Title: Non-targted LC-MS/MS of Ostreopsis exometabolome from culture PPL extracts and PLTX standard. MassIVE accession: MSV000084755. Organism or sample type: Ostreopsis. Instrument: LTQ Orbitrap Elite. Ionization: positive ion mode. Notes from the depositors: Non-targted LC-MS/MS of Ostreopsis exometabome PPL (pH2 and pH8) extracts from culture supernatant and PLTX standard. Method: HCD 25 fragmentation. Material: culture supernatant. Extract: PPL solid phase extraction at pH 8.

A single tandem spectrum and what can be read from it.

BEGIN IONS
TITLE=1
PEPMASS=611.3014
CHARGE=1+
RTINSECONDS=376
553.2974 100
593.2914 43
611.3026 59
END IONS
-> Ion C29H48NaO12+, likely [M+Na]+ of C29H48O12; structure open. Another ion of the same compound would help confirm this. Estimated probability 0.81.
Fragment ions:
- 611.3026: C29H48NaO12+ (precursor)
- 593.2914: C29H46NaO11+ (H2O lost)
